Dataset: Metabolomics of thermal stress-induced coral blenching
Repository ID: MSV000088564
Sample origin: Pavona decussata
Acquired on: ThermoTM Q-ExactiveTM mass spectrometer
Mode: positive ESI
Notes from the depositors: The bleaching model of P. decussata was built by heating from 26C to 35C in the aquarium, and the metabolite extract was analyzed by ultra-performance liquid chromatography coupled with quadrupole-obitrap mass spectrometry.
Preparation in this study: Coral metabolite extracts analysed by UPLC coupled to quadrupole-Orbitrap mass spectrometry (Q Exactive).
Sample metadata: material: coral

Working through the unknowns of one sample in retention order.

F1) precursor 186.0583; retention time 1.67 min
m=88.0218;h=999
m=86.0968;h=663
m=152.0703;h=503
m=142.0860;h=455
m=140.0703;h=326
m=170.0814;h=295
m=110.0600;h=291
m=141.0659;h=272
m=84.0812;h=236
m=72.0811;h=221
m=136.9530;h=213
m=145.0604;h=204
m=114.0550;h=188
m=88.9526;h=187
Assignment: Tentative composition C8H12NO2S+. Estimated probability 0.65.
Peak assignments: m/z 72.0811 C4H10N+; m/z 84.0812 C5H10N+; m/z 86.0968 C5H12N+ (C3O2S lost); m/z 88.0218 C3H6NS+ (C5H6O2 lost); m/z 110.0600 C6H8NO+ (C2H4OS lost); m/z 114.0550 C5H8NO2+ (C3H4S lost); m/z 140.0703 C7H10NO2+ (CH2S lost); m/z 142.0860 C7H12NO2+ (CS lost); m/z 152.0703 C8H10NO2+ (H2S lost)

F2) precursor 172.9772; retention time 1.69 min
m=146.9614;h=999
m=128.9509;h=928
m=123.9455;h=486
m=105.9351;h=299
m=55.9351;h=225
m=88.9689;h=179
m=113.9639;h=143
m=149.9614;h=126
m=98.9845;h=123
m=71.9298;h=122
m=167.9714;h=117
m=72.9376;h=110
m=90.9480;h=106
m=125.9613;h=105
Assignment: Reads as inorganic or metal-containing ion. Estimated probability 0.80.

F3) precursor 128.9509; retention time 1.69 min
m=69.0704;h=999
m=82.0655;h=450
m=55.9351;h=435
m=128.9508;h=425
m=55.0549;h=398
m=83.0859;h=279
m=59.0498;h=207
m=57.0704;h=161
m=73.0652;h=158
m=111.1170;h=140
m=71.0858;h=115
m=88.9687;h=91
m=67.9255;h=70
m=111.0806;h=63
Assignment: Tentative composition C2H3Cl2O2+. This spectrum alone may not be enough to confirm it. Much of the strong signal is not assigned to this ion.

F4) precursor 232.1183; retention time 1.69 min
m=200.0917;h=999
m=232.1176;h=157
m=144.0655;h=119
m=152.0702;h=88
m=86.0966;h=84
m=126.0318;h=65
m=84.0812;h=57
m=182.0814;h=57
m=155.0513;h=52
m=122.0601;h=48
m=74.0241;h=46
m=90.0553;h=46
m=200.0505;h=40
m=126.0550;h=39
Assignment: Tentative composition C10H18NO5+. Estimated probability 0.72.
Peak assignments: m/z 74.0241 C2H4NO2+; m/z 84.0812 C5H10N+; m/z 86.0966 C5H12N+; m/z 90.0553 C3H8NO2+; m/z 122.0601 C7H8NO+; m/z 144.0655 C6H10NO3+ (C4H8O2 lost); m/z 152.0702 C8H10NO2+ (C2H8O3 lost); m/z 182.0814 C9H12NO3+ (CH6O2 lost); m/z 200.0917 C9H14NO4+ (CH4O lost); m/z 232.1176 precursor

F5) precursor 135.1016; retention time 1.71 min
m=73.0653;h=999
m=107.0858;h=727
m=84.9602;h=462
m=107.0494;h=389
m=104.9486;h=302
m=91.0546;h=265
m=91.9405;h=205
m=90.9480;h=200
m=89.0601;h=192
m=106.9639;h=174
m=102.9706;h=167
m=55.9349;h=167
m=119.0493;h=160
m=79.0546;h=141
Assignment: Ion C6H15O3+, likely [M+H]+ of C6H14O3; structure open. Much of the strong signal is not assigned to this ion.

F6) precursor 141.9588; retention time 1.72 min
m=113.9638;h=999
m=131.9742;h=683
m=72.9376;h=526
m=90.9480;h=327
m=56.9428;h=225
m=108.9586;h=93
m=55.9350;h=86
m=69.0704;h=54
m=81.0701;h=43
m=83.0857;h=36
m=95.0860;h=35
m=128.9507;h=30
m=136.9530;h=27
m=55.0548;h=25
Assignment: Reads as inorganic or metal-containing ion. Estimated probability 0.80.

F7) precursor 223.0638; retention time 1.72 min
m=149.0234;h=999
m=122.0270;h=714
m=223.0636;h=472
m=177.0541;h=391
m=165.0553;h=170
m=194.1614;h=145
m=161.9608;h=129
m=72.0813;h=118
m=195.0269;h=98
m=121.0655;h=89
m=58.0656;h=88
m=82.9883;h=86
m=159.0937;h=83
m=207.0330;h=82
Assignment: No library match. No confident formula. Small ions: 121.0655 C8H9O+, 58.0656 C3H8N+.

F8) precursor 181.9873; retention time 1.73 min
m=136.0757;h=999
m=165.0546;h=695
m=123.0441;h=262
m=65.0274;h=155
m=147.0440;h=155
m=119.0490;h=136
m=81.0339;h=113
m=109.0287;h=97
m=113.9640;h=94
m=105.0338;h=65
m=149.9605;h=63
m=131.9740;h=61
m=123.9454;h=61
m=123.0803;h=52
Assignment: Reads as inorganic or metal-containing ion. A better scan would help confirm this. Estimated probability 0.78.
